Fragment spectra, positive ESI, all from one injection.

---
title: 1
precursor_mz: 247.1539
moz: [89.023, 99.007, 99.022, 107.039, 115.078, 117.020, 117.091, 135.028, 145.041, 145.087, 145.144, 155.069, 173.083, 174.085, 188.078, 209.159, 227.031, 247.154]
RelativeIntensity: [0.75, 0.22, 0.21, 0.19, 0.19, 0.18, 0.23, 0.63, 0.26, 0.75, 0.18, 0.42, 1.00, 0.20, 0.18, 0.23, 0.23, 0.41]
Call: Ion formula probably C12H23O5+. Observed at 4.8 min.
Annotated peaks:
  247.154 precursor
  173.083 C8H13O4+ (C4H10O lost)
  145.087 C7H13O3+
  135.028 C4H7O5+
  117.091 C6H13O2+
  99.007 C4H3O3+
  89.023 C3H5O3+
Chance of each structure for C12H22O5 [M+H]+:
  29% butyl 2-(2-butoxy-2-oxoethoxy)acetate, CCCCOC(=O)COCC(=O)OCCCC
  9% dibutyl (s)-malate, CCCCOC(=O)CC(O)C(=O)OCCCC
  5% 3,4-dibutoxy-4-oxobutanoic acid, CCCCOC(=O)C(CC(=O)O)OCCCC
  57% not listed

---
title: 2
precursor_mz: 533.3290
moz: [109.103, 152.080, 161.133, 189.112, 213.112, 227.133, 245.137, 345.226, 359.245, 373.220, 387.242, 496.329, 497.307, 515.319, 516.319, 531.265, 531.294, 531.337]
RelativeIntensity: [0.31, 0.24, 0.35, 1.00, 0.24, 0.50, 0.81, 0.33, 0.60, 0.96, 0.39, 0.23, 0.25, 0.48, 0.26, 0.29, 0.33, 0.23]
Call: Ion C27H49O10+, likely [M+H]+ of C27H48O10; structure open. This scan alone may not settle the call. Observed at 4.8 min.
Annotated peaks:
  515.319 C27H47O9+ (H2O lost)
  497.307 C27H45O8+ (2 H2O lost)
  387.242 C20H35O7+
  373.220 C19H33O7+
  359.245 C19H35O6+
  345.226 C18H33O6+
  245.137 C12H21O5+
  213.112 C11H17O4+
  189.112 C9H17O4+
  161.133 C12H17+

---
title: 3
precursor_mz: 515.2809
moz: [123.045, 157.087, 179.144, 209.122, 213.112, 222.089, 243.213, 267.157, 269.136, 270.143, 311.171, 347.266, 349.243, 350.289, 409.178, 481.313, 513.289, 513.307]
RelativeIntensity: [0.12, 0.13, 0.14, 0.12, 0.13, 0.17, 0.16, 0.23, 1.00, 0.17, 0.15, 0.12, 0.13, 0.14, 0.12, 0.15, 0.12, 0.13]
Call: Tentatively dibutyl (s)-malate, CCCCOC(=O)CC(O)C(=O)OCCCC (C12H22O5, [2M+Na]+). This ion alone may not settle the call. Observed at 4.8 min.
Annotated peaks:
  311.171 C13H27O8+
  243.213 C18H27+
  179.144 C12H19O+
  157.087 C8H13O3+
  123.045 C7H7O2+

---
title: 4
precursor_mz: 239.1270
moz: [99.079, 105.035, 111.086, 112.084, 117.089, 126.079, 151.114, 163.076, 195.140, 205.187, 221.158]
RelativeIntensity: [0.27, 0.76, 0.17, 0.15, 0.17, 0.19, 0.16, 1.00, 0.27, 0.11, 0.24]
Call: Ion formula probably C13H19O4+. This scan alone may not settle the call. Observed at 4.9 min.
Annotated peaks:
  195.140 C12H19O2+ (CO2 lost)
  163.076 C10H11O2+ (C3H8O2 lost)
  105.035 C7H5O+
  99.079 C6H11O+
Chance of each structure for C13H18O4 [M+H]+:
  25% 1-(2-hydroxypropoxy)propan-2-yl benzoate, CC(O)COCC(C)OC(=O)c1ccccc1
  7% 1-(1-hydroxypropan-2-yloxy)propan-2-yl benzoate, CC(CO)OCC(C)OC(=O)c1ccccc1
  68% not listed

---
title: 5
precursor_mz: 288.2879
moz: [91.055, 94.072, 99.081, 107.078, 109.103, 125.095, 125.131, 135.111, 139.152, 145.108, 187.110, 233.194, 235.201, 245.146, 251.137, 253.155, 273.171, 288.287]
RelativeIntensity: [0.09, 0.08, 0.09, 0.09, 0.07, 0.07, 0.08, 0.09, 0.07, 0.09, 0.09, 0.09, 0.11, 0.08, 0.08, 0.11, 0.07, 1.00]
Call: Ion formula probably C17H38NO2+. This scan alone may not settle the call. Observed at 4.9 min.

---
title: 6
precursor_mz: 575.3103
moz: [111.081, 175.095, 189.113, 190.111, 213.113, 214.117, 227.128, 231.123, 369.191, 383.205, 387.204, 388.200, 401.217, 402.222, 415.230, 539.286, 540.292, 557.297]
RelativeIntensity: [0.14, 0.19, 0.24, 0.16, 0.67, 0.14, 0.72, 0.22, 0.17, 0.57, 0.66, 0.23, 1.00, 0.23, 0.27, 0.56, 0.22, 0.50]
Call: Ion formula probably C28H47O12+. Observed at 4.9 min.
Annotated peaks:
  557.297 C28H45O11+ (H2O lost)
  539.286 C28H43O10+ (2 H2O lost)
  415.230 C21H35O8+
  401.217 C20H33O8+
  387.204 C19H31O8+
  383.205 C20H31O7+
  369.191 C19H29O7+
  231.123 C11H19O5+
  227.128 C12H19O4+
  213.113 C11H17O4+
  189.113 C9H17O4+
  175.095 C8H15O4+
  111.081 C7H11O+

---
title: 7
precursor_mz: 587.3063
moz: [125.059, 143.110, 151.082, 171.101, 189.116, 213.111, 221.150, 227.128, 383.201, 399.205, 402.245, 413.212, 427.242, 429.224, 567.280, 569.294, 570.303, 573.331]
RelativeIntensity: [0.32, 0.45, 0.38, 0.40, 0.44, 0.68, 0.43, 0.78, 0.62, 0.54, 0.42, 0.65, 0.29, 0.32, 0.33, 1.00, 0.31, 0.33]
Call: Neutral losses: H2O to 569.294. Candidate ion formulas, none certain: C30H43N4O8+, score 0.18. Observed at 4.9 min.

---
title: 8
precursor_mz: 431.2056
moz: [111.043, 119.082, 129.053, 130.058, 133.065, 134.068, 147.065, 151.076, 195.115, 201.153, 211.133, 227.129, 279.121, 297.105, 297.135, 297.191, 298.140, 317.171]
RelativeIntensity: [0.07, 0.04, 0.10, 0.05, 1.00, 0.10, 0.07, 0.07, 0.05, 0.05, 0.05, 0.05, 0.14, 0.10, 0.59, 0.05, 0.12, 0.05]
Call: Ion formula probably C24H31O7+. Observed at 4.9 min.
Annotated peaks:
  297.135 C15H21O6+
  279.121 C15H19O5+
  227.129 C12H19O4+
  211.133 C12H19O3+
  195.115 C15H15+
  151.076 C9H11O2+
  147.065 C6H11O4+
  133.065 C9H9O+
  129.053 C6H9O3+
  111.043 C6H7O2+

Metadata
MS platform: maXis
Study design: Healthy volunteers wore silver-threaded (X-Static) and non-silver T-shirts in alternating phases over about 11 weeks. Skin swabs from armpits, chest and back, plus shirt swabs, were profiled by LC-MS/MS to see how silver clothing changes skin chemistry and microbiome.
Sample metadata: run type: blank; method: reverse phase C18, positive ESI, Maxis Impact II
Title: Lululemon clothes study
Tags: clothes, beauty
Accession: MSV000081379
